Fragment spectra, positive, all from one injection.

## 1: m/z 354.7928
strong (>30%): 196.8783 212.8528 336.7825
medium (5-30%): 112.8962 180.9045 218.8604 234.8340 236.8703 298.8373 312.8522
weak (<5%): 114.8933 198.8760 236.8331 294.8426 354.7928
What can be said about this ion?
Likely inorganic or metal-containing ion. (p = 0.80). RT = 16 s

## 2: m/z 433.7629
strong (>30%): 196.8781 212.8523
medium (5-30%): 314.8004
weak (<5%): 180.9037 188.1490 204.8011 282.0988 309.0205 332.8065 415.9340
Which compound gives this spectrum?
Likely inorganic or metal-containing ion. (p = 0.80). RT = 19 s

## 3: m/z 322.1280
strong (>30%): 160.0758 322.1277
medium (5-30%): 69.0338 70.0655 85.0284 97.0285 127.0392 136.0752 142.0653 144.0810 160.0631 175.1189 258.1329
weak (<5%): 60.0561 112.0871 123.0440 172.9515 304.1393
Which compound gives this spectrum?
Ion C16H20NO6+, likely [M+H]+ of C16H19NO6; structure open. (p = 0.88). RT = 28 s.
Annotated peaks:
  69.0338 C4H5O+
  70.0655 C4H8N+
  85.0284 C4H5O2+
  97.0285 C5H5O2+
  123.0440 C7H7O2+
  127.0392 C6H7O3+
  136.0752 C8H10NO+
  142.0653 C10H8N+
  144.0810 C10H10N+
  160.0758 C10H10NO+
  322.1277 C16H20NO6+ (precursor)

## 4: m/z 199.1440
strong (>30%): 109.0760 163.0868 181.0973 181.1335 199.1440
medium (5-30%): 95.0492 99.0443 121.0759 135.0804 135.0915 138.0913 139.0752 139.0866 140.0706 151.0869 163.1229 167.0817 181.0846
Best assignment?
Ion C10H19N2O2+, likely [M+H]+ of C10H18N2O2; structure open. (p = 0.77). RT = 30 s.
Annotated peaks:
  95.0492 C6H7O+
  99.0443 C5H7O2+
  109.0760 C6H9N2+ loss of C4H10O2
  121.0759 C7H9N2+ loss of C3H10O2
  135.0804 C9H11O+ loss of CH8N2O
  135.0915 C8H11N2+ loss of C2H8O2
  138.0913 C8H12NO+ loss of C2H7NO
  139.0752 C8H11O2+ loss of C2H8N2
  139.0866 C7H11N2O+ loss of C3H8O
  140.0706 C7H10NO2+ loss of C3H9N
  151.0869 C8H11N2O+ loss of C2H8O
  163.1229 C10H15N2+ loss of 2 H2O
  181.1335 C10H17N2O+ loss of H2O
  199.1440 C10H19N2O2+ (precursor)

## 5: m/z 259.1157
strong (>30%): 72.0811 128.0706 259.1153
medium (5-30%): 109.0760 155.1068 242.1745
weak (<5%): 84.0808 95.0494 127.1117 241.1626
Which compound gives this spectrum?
Small ions: 128.0706 C6H10NO2+, 109.0760 C6H9N2+, 72.0811 C4H10N+. RT = 54 s

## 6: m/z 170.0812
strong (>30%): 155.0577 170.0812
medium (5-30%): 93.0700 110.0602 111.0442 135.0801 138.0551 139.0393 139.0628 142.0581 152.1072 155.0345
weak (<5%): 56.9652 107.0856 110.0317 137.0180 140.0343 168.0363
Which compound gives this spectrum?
Ion C8H12NO3+, likely [M+H]+ of C8H11NO3; structure open. (p = 0.88). RT = 64 s.
Annotated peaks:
  93.0700 C7H9+ loss of CH3NO3
  110.0602 C6H8NO+ loss of C2H4O2
  111.0442 C6H7O2+ loss of C2H5NO
  138.0551 C7H8NO2+ loss of CH4O
  139.0393 C7H7O3+ loss of CH5N
  139.0628 C7H9NO2+•
  140.0343 C6H6NO3+ loss of C2H6
  155.0577 C7H9NO3+•
  170.0812 C8H12NO3+ (precursor)

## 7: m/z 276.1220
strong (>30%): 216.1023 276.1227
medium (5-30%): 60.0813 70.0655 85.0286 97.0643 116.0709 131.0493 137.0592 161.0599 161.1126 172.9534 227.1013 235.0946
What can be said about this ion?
Small ions: 116.0709 C5H10NO2+, 85.0286 C4H5O2+, 70.0655 C4H8N+, 60.0813 C3H10N+. Possible markers: 85.0286 (the acylcarnitine marker), 70.0655 (proline immonium). RT = 65 s

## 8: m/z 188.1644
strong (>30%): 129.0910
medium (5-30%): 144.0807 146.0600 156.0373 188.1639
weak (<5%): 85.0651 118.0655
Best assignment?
Ion C10H22NO2+, likely [M]+ of C10H22NO2; structure open. Class: Organonitrogen compounds. (p = 0.89). RT = 72 s.
Annotated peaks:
  129.0910 C7H13O2+ loss of C3H9N
  188.1639 C10H22NO2+ (precursor)
Possible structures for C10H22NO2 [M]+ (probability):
  trimethyl(2-pentanoyloxyethyl)azanium, CCCCC(=O)OCC[N+](C)(C)C: 0.19
  trimethyl-[2-(3-methylbutanoyloxy)ethyl]azanium, CC(C)CC(=O)OCC[N+](C)(C)C: 0.16
  not listed: 0.65

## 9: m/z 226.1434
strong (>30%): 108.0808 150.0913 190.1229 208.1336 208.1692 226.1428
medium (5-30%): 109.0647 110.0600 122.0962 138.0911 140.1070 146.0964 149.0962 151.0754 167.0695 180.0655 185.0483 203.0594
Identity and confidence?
Ion formula probably C12H20NO3+. (p = 0.70). RT = 81 s.
Annotated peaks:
  108.0808 C7H10N+
  109.0647 C7H9O+
  110.0600 C6H8NO+
  122.0962 C8H12N+
  138.0911 C8H12NO+ loss of C4H8O2
  140.1070 C8H14NO+ loss of C4H6O2
  146.0964 C10H12N+ loss of C2H8O3
  149.0962 C10H13O+ loss of C2H7NO2
  150.0913 C9H12NO+ loss of C3H8O2
  151.0754 C9H11O2+ loss of C3H9NO
  167.0695 C9H11O3+ loss of C3H9N
  190.1229 C12H16NO+ loss of 2 H2O
  208.1336 C12H18NO2+ loss of H2O
  226.1428 C12H20NO3+ (precursor)

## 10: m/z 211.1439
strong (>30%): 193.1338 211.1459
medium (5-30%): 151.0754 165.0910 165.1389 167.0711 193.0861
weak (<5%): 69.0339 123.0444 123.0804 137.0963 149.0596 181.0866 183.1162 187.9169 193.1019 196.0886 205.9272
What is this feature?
Neutral losses: H2O to 193.1338. Small ions: 165.1389 C10H17N2+, 123.0804 C8H11O+, 123.0444 C7H7O2+. RT = 82 s

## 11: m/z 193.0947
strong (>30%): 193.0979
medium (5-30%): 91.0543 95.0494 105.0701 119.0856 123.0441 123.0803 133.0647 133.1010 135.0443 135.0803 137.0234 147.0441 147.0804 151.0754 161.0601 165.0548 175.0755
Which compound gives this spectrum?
Small ions: 123.0803 C8H11O+, 95.0494 C6H7O+. RT = 89 s

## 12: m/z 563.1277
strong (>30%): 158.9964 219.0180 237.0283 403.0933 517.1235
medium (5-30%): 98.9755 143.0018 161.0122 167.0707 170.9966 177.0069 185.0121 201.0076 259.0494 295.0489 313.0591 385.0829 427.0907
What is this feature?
Neutral losses: CH2O2 to 517.1235. Small ions: 167.0707 C9H11O3+. RT = 119 s

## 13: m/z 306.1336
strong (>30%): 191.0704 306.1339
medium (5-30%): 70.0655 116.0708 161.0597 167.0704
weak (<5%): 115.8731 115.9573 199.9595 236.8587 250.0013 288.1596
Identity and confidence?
[M+H]+ of C16H19NO5; best candidate, uncertain: nesocodin (oxo-form), COC1=CC(=CC=CN2CCCC2C(=O)O)C=C(OC)C1=O. Class: Carboxylic acids and derivatives. (p = 0.63). RT = 122 s.
Annotated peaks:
  70.0655 C4H8N+
  116.0708 C5H10NO2+
  161.0597 C10H9O2+
  167.0704 C9H11O3+
  191.0704 C11H11O3+
  306.1339 C16H20NO5+ (precursor)
Possible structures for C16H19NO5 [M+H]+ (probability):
  nesocodin (oxo-form), COC1=CC(=CC=CN2CCCC2C(=O)O)C=C(OC)C1=O: 0.63
  not listed: 0.37

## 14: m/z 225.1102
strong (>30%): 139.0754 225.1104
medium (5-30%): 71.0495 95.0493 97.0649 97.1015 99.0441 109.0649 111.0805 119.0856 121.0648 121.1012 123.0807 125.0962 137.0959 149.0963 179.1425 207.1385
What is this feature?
Ion formula probably C10H18NaO4+. This spectrum alone may not be enough to confirm it. (p = 0.64). RT = 143 s.
Annotated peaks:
  71.0495 C4H7O+
  95.0493 C6H7O+
  97.0649 C6H9O+
  97.1015 C7H13+
  99.0441 C5H7O2+
  109.0649 C7H9O+
  111.0805 C7H11O+
  119.0856 C9H11+
  121.0648 C8H9O+
  121.1012 C9H13+
  123.0807 C8H11O+
  125.0962 C8H13O+
  137.0959 C9H13O+ loss of CH5NaO3
  139.0754 C8H11O2+ loss of C2H7NaO2
  149.0963 C10H13O+ loss of H5NaO3
  225.1104 C10H18NaO4+ (precursor)

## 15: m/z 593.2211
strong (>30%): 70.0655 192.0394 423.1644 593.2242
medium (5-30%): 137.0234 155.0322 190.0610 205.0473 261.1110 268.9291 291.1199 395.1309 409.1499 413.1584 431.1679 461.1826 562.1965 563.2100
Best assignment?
Neutral losses: CH2O to 563.2100, C6H10O5 to 431.1679, C6H12O6 to 413.1584. Small ions: 70.0655 C4H8N+. Possible markers: 70.0655 (proline immonium). RT = 144 s

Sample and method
Sample origin: Homo sapiens
Mass spectrometer: Q Exactive
Study design: Swab samples from skin, nasal cavity, saliva and stool of a single patient with a Staphylococcus aureus device infection were profiled by untargeted metabolomics during bacteriophage therapy added to antibiotics. The design follows the patient over time to see whether metabolite profiles change during therapy.
Preparation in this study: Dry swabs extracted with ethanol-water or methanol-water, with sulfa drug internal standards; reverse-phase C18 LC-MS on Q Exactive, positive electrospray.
Material: saliva swab
Method: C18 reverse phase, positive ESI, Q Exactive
Time: day 23
Clinical group: Staphylococcus aureus device infection
Extract: methanol-water (4:1)
Treatment: bacteriophage therapy with antibiotics
Study: Bacteriophage
